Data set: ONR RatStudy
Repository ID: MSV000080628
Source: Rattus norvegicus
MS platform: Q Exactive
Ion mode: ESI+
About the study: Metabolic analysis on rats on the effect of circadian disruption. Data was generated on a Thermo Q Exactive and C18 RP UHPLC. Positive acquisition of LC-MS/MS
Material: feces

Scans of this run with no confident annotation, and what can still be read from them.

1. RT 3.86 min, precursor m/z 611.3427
- mz:168.1020, y:100, annotation:C9H14NO2+
- mz:293.1855, y:51, annotation:C16H25N2O3+
- mz:180.1019, y:42, annotation:C10H14NO2+
- mz:150.0915, y:33, annotation:C9H12NO+
- mz:275.1750, y:17, annotation:C16H23N2O2+
- mz:108.0808, y:13, annotation:C7H10N+
- mz:169.1056, y:8
- mz:319.1655, y:8, annotation:C17H23N2O4+
- mz:294.1890, y:7
- mz:126.0913, y:5, annotation:C7H12NO+
- mz:303.1700, y:5, annotation:C17H23N2O3+
- mz:181.1059, y:4
- mz:166.0862, y:4
- mz:233.1653, y:3
Call: Best ion formula, uncertain: C33H47N4O7+. Likely class: Tetrapyrroles and derivatives. Estimated probability 0.85.

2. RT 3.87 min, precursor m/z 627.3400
- mz:180.1019, y:100, annotation:C10H14NO2+
- mz:466.2342, y:41, annotation:C26H32N3O5+
- mz:502.2556, y:31, annotation:C26H36N3O7+
- mz:150.0917, y:29, annotation:C9H12NO+
- mz:166.0871, y:26, annotation:C9H12NO2+
- mz:184.0972, y:26, annotation:C9H14NO3+
- mz:484.2448, y:25, annotation:C26H34N3O6+
- mz:299.1386, y:23, annotation:C17H19N2O3+
- mz:359.1596, y:16, annotation:C19H23N2O5+
- mz:126.0917, y:14, annotation:C7H12NO+
- mz:301.1526, y:13
- mz:467.2340, y:13, annotation:C30H31N2O3+
- mz:377.1711, y:12, annotation:C19H25N2O6+
- mz:591.3179, y:11, annotation:C33H43N4O6+ (loss of 2 H2O)
Call: Ion C33H47N4O8+, likely [M+H]+ of C33H46N4O8; structure open. Likely class: Tetrapyrroles and derivatives. A better scan would help confirm this. Estimated probability 0.80.

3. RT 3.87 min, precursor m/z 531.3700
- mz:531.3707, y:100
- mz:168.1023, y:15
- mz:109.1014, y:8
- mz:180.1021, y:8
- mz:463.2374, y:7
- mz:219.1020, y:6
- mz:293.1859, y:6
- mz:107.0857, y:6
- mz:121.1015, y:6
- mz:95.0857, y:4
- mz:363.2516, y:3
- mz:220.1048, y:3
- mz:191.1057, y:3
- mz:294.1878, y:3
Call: By mass alone: 121.1015 C9H13+, 109.1014 C8H13+, 107.0857 C8H11+, 95.0857 C7H11+.

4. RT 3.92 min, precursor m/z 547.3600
- mz:547.3634, y:100, annotation:C30H52NaO7+ precursor
- mz:529.3517, y:10, annotation:C30H50NaO6+ (loss of H2O)
- mz:180.1020, y:6
- mz:388.2505, y:4
- mz:511.3393, y:3
- mz:530.3580, y:3
- mz:95.0860, y:3, annotation:C7H11+
- mz:361.2368, y:2
- mz:81.0703, y:2, annotation:C6H9+
- mz:107.0860, y:2, annotation:C8H11+
- mz:109.1016, y:2, annotation:C8H13+
- mz:379.2456, y:2, annotation:C20H36NaO5+
- mz:121.1020, y:2, annotation:C9H13+
- mz:93.0702, y:1, annotation:C7H9+
Call: Ion C30H52NaO7+, likely [M+Na]+ of C30H52O7; structure open. A better scan would help confirm this. Estimated probability 0.80.

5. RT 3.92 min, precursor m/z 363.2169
- mz:165.0912, y:100, annotation:C10H13O2+
- mz:345.2432, y:99
- mz:57.0704, y:89, annotation:C4H9+
- mz:345.2059, y:63, annotation:C21H29O4+ (loss of H2O)
- mz:159.1170, y:59, annotation:C12H15+
- mz:327.2321, y:56
- mz:327.1953, y:52, annotation:C21H27O3+ (loss of 2 H2O)
- mz:253.1949, y:52, annotation:C19H25+
- mz:201.0910, y:51, annotation:C13H13O2+
- mz:149.0237, y:46, annotation:C8H5O3+
- mz:163.0753, y:41, annotation:C10H11O2+
- mz:203.1068, y:40, annotation:C13H15O2+
- mz:81.0701, y:38, annotation:C6H9+
- mz:147.1170, y:37, annotation:C11H15+
Call: Ion C21H31O5+, likely [M+H]+ of C21H30O5; structure open. Estimated probability 0.83.

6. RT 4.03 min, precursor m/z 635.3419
- mz:202.0840, y:100, annotation:C10H13NNaO2+
- mz:315.1672, y:74
- mz:327.1679, y:50
- mz:148.0733, y:29, annotation:C7H11NNaO+
- mz:316.1722, y:15
- mz:480.2472, y:14
- mz:203.0866, y:13
- mz:180.1021, y:13, annotation:C10H14NO2+
- mz:190.0841, y:13, annotation:C9H13NNaO2+
- mz:313.1524, y:11
- mz:617.3310, y:11, annotation:C33H46N4NaO6+ (loss of H2O)
- mz:328.1715, y:10
- mz:492.2461, y:8, annotation:C26H35N3NaO5+
- mz:331.1614, y:7
Call: Best ion formula, uncertain: C33H48N4NaO7+. Estimated probability 0.69.

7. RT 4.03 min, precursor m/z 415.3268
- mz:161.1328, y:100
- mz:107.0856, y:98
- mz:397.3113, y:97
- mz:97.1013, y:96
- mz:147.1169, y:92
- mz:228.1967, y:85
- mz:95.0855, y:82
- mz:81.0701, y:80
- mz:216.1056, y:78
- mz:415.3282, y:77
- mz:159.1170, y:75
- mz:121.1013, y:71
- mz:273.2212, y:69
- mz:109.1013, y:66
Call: By mass alone: 161.1328 C12H17+, 159.1170 C12H15+, 147.1169 C11H15+, 121.1013 C9H13+, 109.1013 C8H13+, 107.0856 C8H11+, 97.1013 C7H13+, 95.0855 C7H11+, 81.0701 C6H9+.

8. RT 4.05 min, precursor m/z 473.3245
- mz:431.2770, y:100, annotation:C26H39O5+ (loss of C3H6)
- mz:473.3265, y:64, annotation:C29H45O5+ precursor
- mz:432.2806, y:40
- mz:109.1013, y:29, annotation:C8H13+
- mz:81.0702, y:29, annotation:C6H9+
- mz:95.0857, y:27, annotation:C7H11+
- mz:121.1013, y:26, annotation:C9H13+
- mz:107.0856, y:22, annotation:C8H11+
- mz:145.1013, y:19, annotation:C11H13+
- mz:159.1170, y:19, annotation:C12H15+
- mz:119.0857, y:18, annotation:C9H11+
- mz:133.1014, y:17, annotation:C10H13+
- mz:455.3167, y:15, annotation:C29H43O4+ (loss of H2O)
- mz:93.0702, y:15, annotation:C7H9+
Call: Best ion formula, uncertain: C29H45O5+. Estimated probability 0.83.

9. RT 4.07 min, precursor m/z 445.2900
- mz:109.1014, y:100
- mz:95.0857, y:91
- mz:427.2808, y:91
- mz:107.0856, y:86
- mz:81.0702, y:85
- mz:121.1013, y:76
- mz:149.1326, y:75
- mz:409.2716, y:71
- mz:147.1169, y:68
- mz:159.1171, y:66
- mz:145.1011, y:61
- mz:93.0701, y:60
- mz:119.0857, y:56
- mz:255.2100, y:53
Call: Losses from the precursor: H2O to 427.2808. Formula candidates: C22H41N2O7+ (100% of fragment height). The first would be C22H40N2O7 as [M+H]+. Under C22H41N2O7+: fragments: 427.2808 C22H39N2O6+, 409.2716 C22H37N2O5+, 255.2100 C19H27+, 159.1171 C12H15+, 149.1326 C11H17+, 147.1169 C11H15+, 145.1011 C11H13+, 121.1013 C9H13+, 119.0857 C9H11+, 109.1014 C8H13+, 107.0856 C8H11+, 95.0857 C7H11+, 93.0701 C7H9+, 81.0702 C6H9+.

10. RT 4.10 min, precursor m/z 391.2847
- mz:355.2636, y:100, annotation:C24H35O2+ (loss of 2 H2O)
- mz:356.2668, y:29
- mz:159.1170, y:19, annotation:C12H15+
- mz:373.2741, y:18, annotation:C24H37O3+ (loss of H2O)
- mz:149.0235, y:17, annotation:C8H5O3+
- mz:181.1224, y:16, annotation:C11H17O2+
- mz:337.2524, y:13, annotation:C24H33O+ (loss of 3 H2O)
- mz:173.1326, y:12, annotation:C13H17+
- mz:147.1169, y:12, annotation:C11H15+
- mz:121.1013, y:11, annotation:C9H13+
- mz:145.1013, y:10, annotation:C11H13+
- mz:95.0856, y:10, annotation:C7H11+
- mz:107.0856, y:10, annotation:C8H11+
- mz:161.1327, y:10, annotation:C12H17+
Call: Likely cholic acid, CC(CCC(=O)O)C1CCC2C3C(O)CC4CC(O)CCC4(C)C3CC(O)C12C or a close isomer (C24H40O5, [M+H-H2O]+). Likely class: Steroids and steroid derivatives. Estimated probability 0.74.
Candidates, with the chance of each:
cholic acid, CC(CCC(=O)O)C1CCC2C3C(O)CC4CC(O)CCC4(C)C3CC(O)C12C as [M+H-H2O]+ (35%)
CC(CCC(=O)O)C1CCC2C3CCC4CC(O)CCC4(C)C34OC4CC12C as [M+H]+ (4%)
3beta-Hydroxy-11-oxo-5beta-cholan-24-oic Acid, CC(CCC(=O)O)C1CCC2C3CCC4CC(O)CCC4(C)C3C(=O)CC12C as [M+H]+ (4%)
CC(CCC(=O)O)C1CCC2C3C(O)CC4CC(O)CCC4(C)C3C(O)CC12C as [M+H-H2O]+ (4%)
3alpha,12alpha,15alpha-Trihydroxy-5beta-cholan-24-oic Acid, CC(CCC(=O)O)C1CC(O)C2C3CCC4CC(O)CCC4(C)C3CC(O)C12C as [M+H-H2O]+ (4%)
other (49%)

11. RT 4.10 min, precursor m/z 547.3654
- mz:547.3639, y:100, annotation:C32H51O7+ precursor
- mz:529.3519, y:13, annotation:C32H49O6+ (loss of H2O)
- mz:180.1017, y:7
- mz:511.3394, y:5, annotation:C32H47O5+ (loss of 2 H2O)
- mz:530.3579, y:5
- mz:140.0694, y:4
- mz:361.2389, y:2, annotation:C22H33O4+
- mz:121.1013, y:2, annotation:C9H13+
- mz:133.1021, y:2, annotation:C10H13+
- mz:95.0860, y:2, annotation:C7H11+
- mz:81.0702, y:2, annotation:C6H9+
- mz:512.3505, y:1, annotation:C32H48O5+•
- mz:93.0704, y:1, annotation:C7H9+
- mz:109.1018, y:1, annotation:C8H13+
Call: Best ion formula, uncertain: C32H51O7+. Another ion of the same compound would help confirm this. Estimated probability 0.53.

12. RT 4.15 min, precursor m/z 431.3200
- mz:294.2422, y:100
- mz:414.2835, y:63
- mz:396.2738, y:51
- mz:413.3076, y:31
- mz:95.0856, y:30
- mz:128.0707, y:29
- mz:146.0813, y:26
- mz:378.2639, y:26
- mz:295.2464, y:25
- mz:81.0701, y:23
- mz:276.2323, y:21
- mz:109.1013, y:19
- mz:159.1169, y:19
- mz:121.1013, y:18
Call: By mass alone: 159.1169 C12H15+, 146.0813 C6H12NO3+, 121.1013 C9H13+, 109.1013 C8H13+, 95.0856 C7H11+, 81.0701 C6H9+.

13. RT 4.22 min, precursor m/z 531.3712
- mz:531.3688, y:100, annotation:C32H51O6+ precursor
- mz:363.2527, y:4, annotation:C22H35O4+
- mz:379.2477, y:4, annotation:C22H35O5+
- mz:345.2434, y:3, annotation:C22H33O3+
- mz:513.3582, y:3, annotation:C32H49O5+ (loss of H2O)
- mz:95.0858, y:3, annotation:C7H11+
- mz:81.0703, y:1, annotation:C6H9+
- mz:180.1027, y:1
- mz:191.1049, y:1
- mz:289.1781, y:1
- mz:121.1016, y:1, annotation:C9H13+
- mz:463.2413, y:1
- mz:67.0548, y:1, annotation:C5H7+
- mz:83.0859, y:1, annotation:C6H11+
Call: Best ion formula, uncertain: C32H51O6+. A better scan would help confirm this. Estimated probability 0.66.

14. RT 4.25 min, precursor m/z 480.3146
- mz:335.1893, y:100
- mz:480.3159, y:58, annotation:C27H46NO4S+ precursor
- mz:95.0857, y:49, annotation:C7H11+
- mz:75.0266, y:46, annotation:C3H7S+
- mz:149.0962, y:45, annotation:C10H13O+
- mz:317.1785, y:38, annotation:C16H29O4S+
- mz:81.0701, y:37, annotation:C6H9+
- mz:109.1013, y:35, annotation:C8H13+
- mz:462.3040, y:35, annotation:C27H44NO3S+ (loss of H2O)
- mz:307.2413, y:33
- mz:107.0857, y:31, annotation:C8H11+
- mz:121.1013, y:31, annotation:C9H13+
- mz:335.2364, y:31, annotation:C24H31O+
- mz:159.1171, y:30, annotation:C12H15+
Call: Best ion formula, uncertain: C27H46NO4S+. Estimated probability 0.70.
Candidates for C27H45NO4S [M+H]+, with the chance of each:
CSCCNC(=O)CCC(C)C1CCC2C3C(=O)C(O)C4CC(O)CCC4(C)C3CCC12C (in silico) (10%)
other (90%)

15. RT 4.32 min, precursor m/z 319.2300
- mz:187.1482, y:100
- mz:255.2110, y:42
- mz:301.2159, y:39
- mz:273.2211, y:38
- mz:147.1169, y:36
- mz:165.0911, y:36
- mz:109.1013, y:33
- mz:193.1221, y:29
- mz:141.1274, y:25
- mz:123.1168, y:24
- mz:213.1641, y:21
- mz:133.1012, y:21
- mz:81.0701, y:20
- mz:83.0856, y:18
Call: By mass alone: 109.1013 C8H13+, 83.0856 C6H11+, 81.0701 C6H9+.

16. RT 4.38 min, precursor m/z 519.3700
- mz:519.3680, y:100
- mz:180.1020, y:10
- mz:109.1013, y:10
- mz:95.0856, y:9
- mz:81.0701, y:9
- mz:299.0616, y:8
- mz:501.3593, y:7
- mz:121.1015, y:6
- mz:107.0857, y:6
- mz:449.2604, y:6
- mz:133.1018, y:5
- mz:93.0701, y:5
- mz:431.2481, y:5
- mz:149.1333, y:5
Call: Losses from the precursor: H2O to 501.3593. By mass alone: 149.1333 C11H17+, 133.1018 C10H13+, 121.1015 C9H13+, 109.1013 C8H13+, 107.0857 C8H11+, 95.0856 C7H11+, 93.0701 C7H9+, 81.0701 C6H9+.

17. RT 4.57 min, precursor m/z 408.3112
- mz:373.2741, y:100, annotation:C24H37O3+ (loss of H2O + NH3)
- mz:355.2635, y:85, annotation:C24H35O2+ (loss of 2 H2O + NH3)
- mz:327.2681, y:45, annotation:C23H35O+ (loss of CH7NO3)
- mz:391.2848, y:33, annotation:C24H39O4+ (loss of NH3)
- mz:309.2570, y:29, annotation:C23H33+ (loss of CH9NO4)
- mz:337.2523, y:28, annotation:C24H33O+ (loss of H9NO3)
- mz:374.2773, y:27
- mz:356.2668, y:23
- mz:161.1326, y:16, annotation:C12H17+
- mz:215.1797, y:14, annotation:C16H23+
- mz:147.1169, y:13, annotation:C11H15+
- mz:159.1170, y:12, annotation:C12H15+
- mz:328.2717, y:11
- mz:363.1843, y:10
Call: [M+NH4]+ of C24H38O4; best candidate, uncertain: 12-Ketolithocholic acid, CC(CCC(=O)O)C1CCC2C3CCC4CC(O)CCC4(C)C3CC(=O)C12C. Likely class: Steroids and steroid derivatives. Estimated probability 0.57.
Candidates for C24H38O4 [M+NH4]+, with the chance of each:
12-Ketolithocholic acid, CC(CCC(=O)O)C1CCC2C3CCC4CC(O)CCC4(C)C3CC(=O)C12C (57%)
7beta-Hydroxy-12-oxo-5beta-cholan-24-oic Acid, CC(CCC(=O)O)C1CCC2C3C(O)CC4CCCCC4(C)C3CC(=O)C12C (7%)
3a,7k-chenodeoxy-cholic-acid, CC(CCC(=O)O)C1CCC2C3C(=O)CC4CC(O)CCC4(C)C3CCC12C (6%)
other (30%)

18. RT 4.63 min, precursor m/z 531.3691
- mz:531.3693, y:100, annotation:C32H51O6+ precursor
- mz:513.3588, y:14, annotation:C32H49O5+ (loss of H2O)
- mz:495.3463, y:7, annotation:C32H47O4+ (loss of 2 H2O)
- mz:514.3608, y:6
- mz:496.3482, y:4
- mz:140.0682, y:4
- mz:345.2415, y:4, annotation:C22H33O3+
- mz:379.2445, y:3
- mz:107.0854, y:2, annotation:C8H11+
- mz:109.1011, y:2, annotation:C8H13+
- mz:347.2556, y:2
- mz:95.0855, y:1, annotation:C7H11+
- mz:512.3431, y:1
- mz:191.1046, y:1
Call: Best ion formula, uncertain: C32H51O6+. Another ion of the same compound would help confirm this. Estimated probability 0.77.

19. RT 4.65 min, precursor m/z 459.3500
- mz:149.0963, y:100, annotation:C10H13O+
- mz:109.1013, y:49, annotation:C8H13+
- mz:209.1329, y:44, annotation:C16H17+
- mz:424.3055, y:44
- mz:81.0701, y:43, annotation:C6H9+
- mz:95.0857, y:40, annotation:C7H11+
- mz:189.1274, y:39, annotation:C13H17O+
- mz:75.0266, y:38
- mz:121.1013, y:26, annotation:C9H13+
- mz:442.3233, y:26
- mz:107.0857, y:26, annotation:C8H11+
- mz:441.3426, y:24
- mz:123.1168, y:24, annotation:C9H15+
- mz:69.0703, y:22, annotation:C5H9+
Call: Best ion formula, uncertain: C29H47O4+. A better scan would help confirm this. Estimated probability 0.57.

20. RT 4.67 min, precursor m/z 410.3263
- mz:357.2793, y:100, annotation:C24H37O2+ (loss of 2 H2O + NH3)
- mz:358.2829, y:29
- mz:147.1170, y:17, annotation:C11H15+
- mz:135.1170, y:16, annotation:C10H15+
- mz:95.0857, y:15, annotation:C7H11+
- mz:81.0701, y:14, annotation:C6H9+
- mz:161.1326, y:13, annotation:C12H17+
- mz:175.1481, y:12, annotation:C13H19+
- mz:121.1013, y:12, annotation:C9H13+
- mz:149.1326, y:11, annotation:C11H17+
- mz:109.1013, y:11, annotation:C8H13+
- mz:215.1798, y:10, annotation:C16H23+
- mz:339.2680, y:10, annotation:C24H35O+ (loss of H9NO3)
- mz:133.1014, y:10, annotation:C10H13+
Call: Likely Deoxycholic acid, CC(CCC(=O)O)C1CCC2C3CCC4CC(O)CCC4(C)C3CC(O)C12C or a close isomer (C24H40O4, [M+NH4]+). Likely class: Steroids and steroid derivatives. Estimated probability 0.84.
Candidates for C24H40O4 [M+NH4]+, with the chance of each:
Deoxycholic acid, CC(CCC(=O)O)C1CCC2C3CCC4CC(O)CCC4(C)C3CC(O)C12C (41%)
Hyodeoxycholic acid, CC(CCC(=O)O)C1CCC2C3CC(O)C4CC(O)CCC4(C)C3CCC12C (8%)
ChenoDeoxyCholic acid, CC(CCC(=O)O)C1CCC2C3C(O)CC4CC(O)CCC4(C)C3CCC12C (8%)
CC(CCC(=O)O)C1CCC2C3CCC4CC(O)CCC4(C)C3C(O)CC12C (4%)
11beta,12beta-Dihydroxy-5beta-cholan-24-oic Acid, CC(CCC(=O)O)C1CCC2C3CCC4CCCCC4(C)C3C(O)C(O)C12C (4%)
other (35%)

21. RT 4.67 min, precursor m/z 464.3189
- mz:75.0266, y:100, annotation:C3H7S+
- mz:464.3196, y:83, annotation:C27H46NO3S+ precursor
- mz:327.2682, y:36, annotation:C23H35O+
- mz:215.1798, y:31, annotation:C16H23+
- mz:92.0529, y:30, annotation:C3H10NS+
- mz:149.0962, y:23, annotation:C10H13O+
- mz:95.0856, y:18, annotation:C7H11+
- mz:121.1013, y:17, annotation:C9H13+
- mz:189.1274, y:17, annotation:C13H17O+
- mz:107.0856, y:17, annotation:C8H11+
- mz:147.1169, y:16, annotation:C11H15+
- mz:109.1013, y:15, annotation:C8H13+
- mz:355.2635, y:15, annotation:C24H35O2+
- mz:81.0701, y:14, annotation:C6H9+
Call: Ion C27H46NO3S+, likely [M+H]+ of C27H45NO3S; structure open. Estimated probability 0.70.
Candidates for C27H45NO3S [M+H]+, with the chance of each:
CSCCNC(=O)CCC(C)C1CCC2C3CCC4CC(O)CCC4(C)C3CC(=O)C12C (in silico) (12%)
other (88%)

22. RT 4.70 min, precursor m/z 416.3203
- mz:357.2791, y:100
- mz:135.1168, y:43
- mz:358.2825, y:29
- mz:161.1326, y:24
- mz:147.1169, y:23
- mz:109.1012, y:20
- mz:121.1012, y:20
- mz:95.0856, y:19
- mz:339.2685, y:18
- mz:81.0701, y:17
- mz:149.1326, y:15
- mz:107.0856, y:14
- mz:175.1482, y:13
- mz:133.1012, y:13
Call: By mass alone: 161.1326 C12H17+, 149.1326 C11H17+, 147.1169 C11H15+, 135.1168 C10H15+, 133.1012 C10H13+, 121.1012 C9H13+, 109.1012 C8H13+, 107.0856 C8H11+, 95.0856 C7H11+, 81.0701 C6H9+.

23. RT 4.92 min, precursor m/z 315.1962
- mz:269.1898, y:100, annotation:C19H25O+ (loss of CH2O2)
- mz:315.1961, y:60, annotation:C20H27O3+ precursor
- mz:227.1434, y:55, annotation:C16H19O+ (loss of C4H8O2)
- mz:149.0963, y:40, annotation:C10H13O+
- mz:171.0806, y:28, annotation:C12H11O+
- mz:270.1932, y:21
- mz:263.2007, y:18
- mz:175.1123, y:16, annotation:C12H15O+
- mz:213.1278, y:14, annotation:C15H17O+
- mz:95.0857, y:14, annotation:C7H11+
- mz:187.1120, y:13, annotation:C13H15O+
- mz:149.0602, y:11, annotation:C9H9O2+
- mz:297.1844, y:11, annotation:C20H25O2+ (loss of H2O)
- mz:255.1380, y:10, annotation:C17H19O2+ (loss of C3H8O)
Call: [M+H]+ of C20H26O3; a weak lead is CC(C)c1ccc2c(c1)C(=O)CC1C(C)(C(=O)O)CCCC21C or something close to it. Estimated probability 0.67.
Candidates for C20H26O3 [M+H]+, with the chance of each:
CC(C)c1ccc2c(c1)C(=O)CC1C(C)(C(=O)O)CCCC21C (49%)
CC(C)c1cc2c(cc1O)C1(C)CCCC3(C)C(=O)OC(C2)C31 (6%)
CC(C)c1cc2c(cc1O)C13CCCC(C)(COC1=O)C3CC2 (4%)
other (41%)

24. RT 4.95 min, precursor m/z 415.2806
- mz:415.2819, y:100, annotation:C24H40NaO4+ precursor
- mz:357.2792, y:49, annotation:C24H37O2+ (loss of H3NaO2)
- mz:135.1169, y:10, annotation:C10H15+
- mz:147.1169, y:8, annotation:C11H15+
- mz:397.3111, y:7
- mz:95.0856, y:7, annotation:C7H11+
- mz:161.1327, y:7, annotation:C12H17+
- mz:81.0701, y:7, annotation:C6H9+
- mz:121.1013, y:6, annotation:C9H13+
- mz:355.2632, y:6
- mz:339.2689, y:6, annotation:C24H35O+ (loss of H5NaO3)
- mz:215.1797, y:5, annotation:C16H23+
- mz:107.0856, y:5, annotation:C8H11+
- mz:149.1327, y:5, annotation:C11H17+
Call: Likely ChenoDeoxyCholic acid, CC(CCC(=O)O)C1CCC2C3C(O)CC4CC(O)CCC4(C)C3CCC12C or a close isomer (C24H40O4, [M+Na]+). Likely class: Steroids and steroid derivatives. Estimated probability 0.85.
Candidates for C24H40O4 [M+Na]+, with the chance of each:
Deoxycholic acid, CC(CCC(=O)O)C1CCC2C3CCC4CC(O)CCC4(C)C3CC(O)C12C (30%)
CC(CCC(=O)O)C1CCC2C3CCC4CC(O)CCC4(C)C3C(O)CC12C (7%)
ChenoDeoxyCholic acid, CC(CCC(=O)O)C1CCC2C3C(O)CC4CC(O)CCC4(C)C3CCC12C (7%)
other (56%)

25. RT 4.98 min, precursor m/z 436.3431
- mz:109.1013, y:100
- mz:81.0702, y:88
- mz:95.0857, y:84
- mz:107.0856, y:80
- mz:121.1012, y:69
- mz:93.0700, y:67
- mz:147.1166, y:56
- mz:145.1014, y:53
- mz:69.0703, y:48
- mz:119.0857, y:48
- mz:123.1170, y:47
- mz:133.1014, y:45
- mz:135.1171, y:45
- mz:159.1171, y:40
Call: Formula candidates: C26H46NO4+ (100% of fragment height). The first would be C26H45NO4 as [M+H]+. Under C26H46NO4+: assigned ions: 159.1171 C12H15+, 147.1166 C11H15+, 145.1014 C11H13+, 135.1171 C10H15+, 133.1014 C10H13+, 123.1170 C9H15+, 121.1012 C9H13+, 119.0857 C9H11+, 109.1013 C8H13+, 107.0856 C8H11+, 95.0857 C7H11+, 93.0700 C7H9+, 81.0702 C6H9+, 69.0703 C5H9+.

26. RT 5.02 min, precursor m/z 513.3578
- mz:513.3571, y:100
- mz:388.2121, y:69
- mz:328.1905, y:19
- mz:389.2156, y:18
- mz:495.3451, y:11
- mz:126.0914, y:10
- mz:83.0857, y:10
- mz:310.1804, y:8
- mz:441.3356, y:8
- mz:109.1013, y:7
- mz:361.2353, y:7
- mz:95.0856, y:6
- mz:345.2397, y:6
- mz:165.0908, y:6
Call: Best ion formula, uncertain: C32H49O5+. A better scan would help confirm this. Much of the strong signal is not assigned to this ion.

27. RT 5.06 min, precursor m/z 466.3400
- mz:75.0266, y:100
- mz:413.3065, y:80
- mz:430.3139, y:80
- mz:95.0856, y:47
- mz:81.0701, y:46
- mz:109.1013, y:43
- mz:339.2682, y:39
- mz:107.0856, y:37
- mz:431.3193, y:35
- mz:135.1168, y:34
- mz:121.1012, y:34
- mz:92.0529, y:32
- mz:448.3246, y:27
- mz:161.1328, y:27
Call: By mass alone: 161.1328 C12H17+, 135.1168 C10H15+, 121.1012 C9H13+, 109.1013 C8H13+, 107.0856 C8H11+, 95.0856 C7H11+, 81.0701 C6H9+.

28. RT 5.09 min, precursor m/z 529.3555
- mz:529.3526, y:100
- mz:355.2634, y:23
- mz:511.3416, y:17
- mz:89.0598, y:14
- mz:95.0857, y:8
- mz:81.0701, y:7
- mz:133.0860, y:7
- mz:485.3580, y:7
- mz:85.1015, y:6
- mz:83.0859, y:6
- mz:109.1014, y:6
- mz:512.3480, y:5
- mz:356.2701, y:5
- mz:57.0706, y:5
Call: By mass alone: 109.1014 C8H13+, 95.0857 C7H11+, 89.0598 C4H9O2+, 85.1015 C6H13+, 83.0859 C6H11+, 81.0701 C6H9+, 57.0706 C4H9+. Often a marker: 89.0598 (polyethylene glycol unit); isomers are possible.

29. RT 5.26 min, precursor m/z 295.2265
- mz:277.2160, y:100, annotation:C18H29O2+ (loss of H2O)
- mz:71.0859, y:66, annotation:C5H11+
- mz:99.0806, y:57, annotation:C6H11O+
- mz:93.0700, y:55, annotation:C7H9+
- mz:151.1118, y:55, annotation:C10H15O+
- mz:81.0701, y:54, annotation:C6H9+
- mz:179.1431, y:42, annotation:C12H19O+
- mz:95.0856, y:41, annotation:C7H11+
- mz:67.0546, y:40, annotation:C5H7+
- mz:107.0856, y:37, annotation:C8H11+
- mz:135.1168, y:34, annotation:C10H15+
- mz:69.0703, y:31, annotation:C5H9+
- mz:161.1327, y:30, annotation:C12H17+
- mz:79.0545, y:29, annotation:C6H7+
Call: Ion C18H31O3+, likely [M+H]+ of C18H30O3; structure open. Likely class: Fatty Acyls. Estimated probability 0.98.
